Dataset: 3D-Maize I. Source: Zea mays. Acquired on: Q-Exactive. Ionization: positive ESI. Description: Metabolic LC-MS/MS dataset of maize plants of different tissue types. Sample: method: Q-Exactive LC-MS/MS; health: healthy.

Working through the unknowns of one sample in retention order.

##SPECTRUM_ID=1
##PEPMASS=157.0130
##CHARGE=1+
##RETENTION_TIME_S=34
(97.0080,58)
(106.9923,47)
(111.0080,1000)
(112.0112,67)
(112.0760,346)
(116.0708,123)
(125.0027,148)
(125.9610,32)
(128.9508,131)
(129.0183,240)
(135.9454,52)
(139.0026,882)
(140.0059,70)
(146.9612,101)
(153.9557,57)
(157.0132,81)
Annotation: The ion is C6H5O5+. A better scan would help confirm this.
Chance of each structure: 0.30 Citric acid, O=C(O)CC(O)(CC(=O)O)C(=O)O as [M+H-2H2O]+; 0.15 2-(2,5-dioxofuran-3-yl)acetic acid, O=C(O)CC1=CC(=O)OC1=O as [M+H]+; 0.08 2,6-dioxo-3H-pyran-5-carboxylic acid, O=C1CC=C(C(=O)O)C(=O)O1 as [M+H]+; 0.07 O=C1C=C(C(=O)O)CC(=O)O1 as [M+H]+; 0.03 2-(3-hydroxy-5-oxofuran-2-ylidene)acetic acid, O=C(O)C=C1OC(=O)C=C1O as [M+H]+; 0.37 not listed
Peaks: 111.0080: C5H3O3+ (loss of CH2O2); 129.0183: C5H5O4+ (loss of CO); 157.0132: C6H5O5+ (precursor)

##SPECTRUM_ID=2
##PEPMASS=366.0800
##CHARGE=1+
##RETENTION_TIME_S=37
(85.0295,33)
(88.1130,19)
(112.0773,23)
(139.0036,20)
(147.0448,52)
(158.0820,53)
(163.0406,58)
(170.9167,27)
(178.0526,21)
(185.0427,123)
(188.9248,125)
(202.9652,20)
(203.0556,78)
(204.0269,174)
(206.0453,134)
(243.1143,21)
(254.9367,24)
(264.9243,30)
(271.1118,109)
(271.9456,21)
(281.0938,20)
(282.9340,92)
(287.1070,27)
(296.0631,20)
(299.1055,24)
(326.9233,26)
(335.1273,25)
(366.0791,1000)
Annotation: Likely formula C14H17NO9 ([M+Na]+, ion C14H17NNaO9+).
Peaks: 85.0295: C4H5O2+; 147.0448: C9H7O2+; 158.0820: C7H12NO3+; 185.0427: C6H10NaO5+; 203.0556: C8H11O6+; 204.0269: C8H7NNaO4+; 206.0453: C10H8NO4+; 366.0791: C14H17NNaO9+ (precursor)

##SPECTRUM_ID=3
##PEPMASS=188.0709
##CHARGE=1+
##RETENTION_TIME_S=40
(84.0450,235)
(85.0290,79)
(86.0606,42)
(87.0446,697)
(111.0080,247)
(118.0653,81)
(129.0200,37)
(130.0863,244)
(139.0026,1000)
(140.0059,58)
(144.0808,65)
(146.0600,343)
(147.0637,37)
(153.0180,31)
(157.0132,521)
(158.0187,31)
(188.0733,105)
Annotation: Tentative composition C11H10NO2+. Some main peaks are unassigned, so the spectrum may be mixed.

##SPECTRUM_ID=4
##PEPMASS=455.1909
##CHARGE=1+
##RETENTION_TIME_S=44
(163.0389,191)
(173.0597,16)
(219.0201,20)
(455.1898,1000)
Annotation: Tentatively 1,4,7,14,17,20-hexaoxacyclohexacosane-8,13,21,26-tetrone, O=C1CCCCC(=O)OCCOCCOC(=O)CCCCC(=O)OCCOCCO1 (C20H32O10, [M+Na]+). Another ion of the same compound would help confirm this.
Peaks: 163.0389: C9H7O3+; 173.0597: C11H9O2+; 455.1898: C20H32NaO10+ (precursor)

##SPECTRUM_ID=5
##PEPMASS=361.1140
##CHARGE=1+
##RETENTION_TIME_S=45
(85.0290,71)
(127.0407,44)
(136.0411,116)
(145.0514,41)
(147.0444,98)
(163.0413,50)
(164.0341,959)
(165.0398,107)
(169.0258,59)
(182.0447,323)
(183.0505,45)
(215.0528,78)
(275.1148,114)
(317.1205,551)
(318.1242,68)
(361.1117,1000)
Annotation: Precursor loses C3H2O3 to 275.1148. By mass alone: 85.0290 C4H5O2+.

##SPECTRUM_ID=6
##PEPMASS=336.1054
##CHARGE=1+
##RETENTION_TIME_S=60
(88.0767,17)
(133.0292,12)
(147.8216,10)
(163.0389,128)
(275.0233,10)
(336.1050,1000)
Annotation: Likely formula C14H19NO7 ([M+Na]+, ion C14H19NNaO7+). Another ion of the same compound would help confirm this.
Peaks: 88.0767: C4H10NO+; 133.0292: C8H5O2+; 163.0389: C9H7O3+; 336.1050: C14H19NNaO7+ (precursor)

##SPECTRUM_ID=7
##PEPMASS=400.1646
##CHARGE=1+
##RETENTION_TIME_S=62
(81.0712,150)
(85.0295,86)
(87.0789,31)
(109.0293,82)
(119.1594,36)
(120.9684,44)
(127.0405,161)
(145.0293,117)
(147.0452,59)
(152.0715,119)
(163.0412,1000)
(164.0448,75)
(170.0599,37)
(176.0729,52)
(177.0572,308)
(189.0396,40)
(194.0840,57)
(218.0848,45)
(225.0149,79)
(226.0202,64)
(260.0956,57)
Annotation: Tentative composition C24H22N3O3+.
Peaks: 85.0295: C4H5O2+; 109.0293: C6H5O2+; 145.0293: C9H5O2+; 147.0452: C9H7O2+; 152.0715: C8H10NO2+; 177.0572: C13H7N+•

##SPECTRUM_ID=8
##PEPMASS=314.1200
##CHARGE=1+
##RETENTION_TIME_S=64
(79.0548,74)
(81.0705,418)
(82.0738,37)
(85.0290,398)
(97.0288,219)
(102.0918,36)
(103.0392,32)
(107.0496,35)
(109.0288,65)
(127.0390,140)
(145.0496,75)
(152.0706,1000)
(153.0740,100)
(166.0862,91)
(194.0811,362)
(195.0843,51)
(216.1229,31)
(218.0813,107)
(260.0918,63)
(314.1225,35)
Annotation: By mass alone: 109.0288 C6H5O2+, 97.0288 C5H5O2+, 85.0290 C4H5O2+, 81.0705 C6H9+, 79.0548 C6H7+. Candidate ion formulas, none certain: C18H17FNO3+, score 0.13.

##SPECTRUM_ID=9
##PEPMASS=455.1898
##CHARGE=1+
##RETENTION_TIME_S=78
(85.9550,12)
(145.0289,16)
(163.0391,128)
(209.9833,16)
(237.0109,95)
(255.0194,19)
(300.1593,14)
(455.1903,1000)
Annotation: The ion is C20H32NaO10+. Another ion of the same compound would help confirm this.

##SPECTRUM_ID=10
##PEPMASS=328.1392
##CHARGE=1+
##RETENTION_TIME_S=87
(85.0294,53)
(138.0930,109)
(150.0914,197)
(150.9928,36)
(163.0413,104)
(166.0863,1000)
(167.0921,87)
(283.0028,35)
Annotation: Tentative composition C15H22NO7+.
Peaks: 85.0294: C4H5O2+; 150.0914: C9H12NO+; 166.0863: C9H12NO2+

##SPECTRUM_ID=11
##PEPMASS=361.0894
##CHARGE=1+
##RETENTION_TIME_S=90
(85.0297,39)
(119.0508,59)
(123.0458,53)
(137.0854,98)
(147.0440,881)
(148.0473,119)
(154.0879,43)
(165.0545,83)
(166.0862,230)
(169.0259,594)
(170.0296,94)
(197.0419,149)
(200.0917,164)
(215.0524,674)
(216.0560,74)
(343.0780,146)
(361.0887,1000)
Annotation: [M+Na]+ of C16H18O8; a weak lead is 4-P-Coumaroylquinic acid, O=C(C=Cc1ccc(O)cc1)OC1C(O)CC(O)(C(=O)O)CC1O or something close to it. Likely class: Organooxygen compounds.
Chance of each structure for C16H18O8 [M+Na]+: 0.30 O=C(C=Cc1ccc(O)cc1)OC1CC(O)(C(=O)O)CC(O)C1O; 0.11 4-P-Coumaroylquinic acid, O=C(C=Cc1ccc(O)cc1)OC1C(O)CC(O)(C(=O)O)CC1O; 0.03 O=C(C=Cc1ccc(O)cc1)OC(=O)C1(O)CC(O)C(O)C(O)C1; 0.03 O=C(C=Cc1ccc(O)cc1)OC1(C(=O)O)CC(O)C(O)C(O)C1; 0.53 not listed
Peaks: 147.0440: C9H7O2+; 165.0545: C9H9O3+; 169.0259: C9H6NaO2+; 197.0419: C7H10NaO5+; 215.0524: C7H12NaO6+; 361.0887: C16H18NaO8+ (precursor)

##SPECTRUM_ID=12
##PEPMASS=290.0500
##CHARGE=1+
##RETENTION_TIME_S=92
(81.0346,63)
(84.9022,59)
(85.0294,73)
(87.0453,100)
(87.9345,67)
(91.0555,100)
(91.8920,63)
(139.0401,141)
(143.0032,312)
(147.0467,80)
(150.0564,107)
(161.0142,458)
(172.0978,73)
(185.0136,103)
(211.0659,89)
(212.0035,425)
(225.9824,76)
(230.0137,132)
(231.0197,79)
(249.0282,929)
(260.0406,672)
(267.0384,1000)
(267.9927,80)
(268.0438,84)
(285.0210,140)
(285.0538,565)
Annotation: Precursor loses CH2O to 260.0406, C6H6 to 212.0035. By mass alone: 139.0401 C7H7O3+, 85.0294 C4H5O2+.

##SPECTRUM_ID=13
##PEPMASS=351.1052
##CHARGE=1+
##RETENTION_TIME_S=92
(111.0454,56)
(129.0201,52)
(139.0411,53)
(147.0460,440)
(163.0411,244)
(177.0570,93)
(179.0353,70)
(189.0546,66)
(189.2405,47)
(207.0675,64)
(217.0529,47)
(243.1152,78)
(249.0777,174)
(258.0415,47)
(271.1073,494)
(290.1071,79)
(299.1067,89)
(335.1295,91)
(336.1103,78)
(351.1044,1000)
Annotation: The ion is C15H20NaO8+. Another ion of the same compound would help confirm this. Some main peaks are unassigned, so the spectrum may be mixed.

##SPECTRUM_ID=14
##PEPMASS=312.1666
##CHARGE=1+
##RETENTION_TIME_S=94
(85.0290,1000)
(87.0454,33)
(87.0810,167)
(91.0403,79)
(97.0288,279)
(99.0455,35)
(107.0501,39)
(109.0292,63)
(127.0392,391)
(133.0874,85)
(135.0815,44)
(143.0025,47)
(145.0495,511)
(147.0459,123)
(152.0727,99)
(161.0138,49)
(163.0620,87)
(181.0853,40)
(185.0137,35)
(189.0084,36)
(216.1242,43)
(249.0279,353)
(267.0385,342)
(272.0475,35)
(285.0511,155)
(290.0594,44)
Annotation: Likely formula C12H22O8 ([M+NH4]+, ion C12H26NO8+). A better scan would help confirm this.
Peaks: 85.0290: C4H5O2+; 87.0810: C5H11O+; 97.0288: C5H5O2+; 109.0292: C6H5O2+; 127.0392: C6H7O3+; 135.0815: C9H11O+; 145.0495: C6H9O4+; 216.1242: C10H18NO4+ (loss of C2H8O4)

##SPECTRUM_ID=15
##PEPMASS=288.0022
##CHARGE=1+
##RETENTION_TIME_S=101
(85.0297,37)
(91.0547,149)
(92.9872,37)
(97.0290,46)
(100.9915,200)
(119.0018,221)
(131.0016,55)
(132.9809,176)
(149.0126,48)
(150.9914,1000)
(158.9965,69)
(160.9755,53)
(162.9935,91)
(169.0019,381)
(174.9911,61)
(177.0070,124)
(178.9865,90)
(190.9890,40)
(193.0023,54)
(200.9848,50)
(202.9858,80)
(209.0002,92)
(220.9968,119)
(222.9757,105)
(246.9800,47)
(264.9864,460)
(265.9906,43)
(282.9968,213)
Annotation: Reads as calcium adduct ion (CaC9H9N2O5Na+).

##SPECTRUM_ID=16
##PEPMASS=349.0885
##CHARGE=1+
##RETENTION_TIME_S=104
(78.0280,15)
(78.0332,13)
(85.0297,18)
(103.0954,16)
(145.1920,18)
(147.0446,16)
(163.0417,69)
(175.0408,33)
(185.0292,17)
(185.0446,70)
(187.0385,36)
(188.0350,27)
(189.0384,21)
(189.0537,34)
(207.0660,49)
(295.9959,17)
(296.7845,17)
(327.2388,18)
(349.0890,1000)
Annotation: Tentative composition C15H18NaO8+. Another ion of the same compound would help confirm this.

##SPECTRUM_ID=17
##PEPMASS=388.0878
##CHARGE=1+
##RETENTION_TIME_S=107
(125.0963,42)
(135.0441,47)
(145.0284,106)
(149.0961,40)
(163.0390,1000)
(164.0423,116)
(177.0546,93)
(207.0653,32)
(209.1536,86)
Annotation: Likely formula C15H14O11 ([M+NH4]+, ion C15H18NO11+).
Chance of each structure for C15H14O11 [M+NH4]+: 0.23 2-O-Caffeoylhydroxycitric acid, O=C(O)CC(O)(C(=O)O)C(OC(=O)C=Cc1ccc(O)c(O)c1)C(=O)O; 0.77 not listed
Peaks: 125.0963: C8H13O+; 135.0441: C8H7O2+; 145.0284: C9H5O2+; 149.0961: C10H13O+; 163.0390: C9H7O3+; 177.0546: C10H9O3+

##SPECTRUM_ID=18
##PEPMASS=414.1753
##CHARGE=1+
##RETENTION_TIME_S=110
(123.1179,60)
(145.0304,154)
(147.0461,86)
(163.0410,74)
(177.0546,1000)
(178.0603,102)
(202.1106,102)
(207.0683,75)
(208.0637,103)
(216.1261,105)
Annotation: Tentative composition C19H28NO9+.
Peaks: 123.1179: C9H15+; 177.0546: C10H9O3+

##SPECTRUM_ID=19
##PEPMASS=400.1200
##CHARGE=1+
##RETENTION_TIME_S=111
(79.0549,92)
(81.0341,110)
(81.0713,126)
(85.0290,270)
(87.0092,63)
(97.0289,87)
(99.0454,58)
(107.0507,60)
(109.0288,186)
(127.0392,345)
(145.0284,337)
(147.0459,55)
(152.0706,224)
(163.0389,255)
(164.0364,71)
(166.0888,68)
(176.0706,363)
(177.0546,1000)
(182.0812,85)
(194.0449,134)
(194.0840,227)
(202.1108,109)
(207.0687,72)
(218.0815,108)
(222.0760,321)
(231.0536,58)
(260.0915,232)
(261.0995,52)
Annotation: By mass alone: 127.0392 C6H7O3+, 109.0288 C6H5O2+, 97.0289 C5H5O2+, 85.0290 C4H5O2+, 81.0341 C5H5O+, 79.0549 C6H7+.
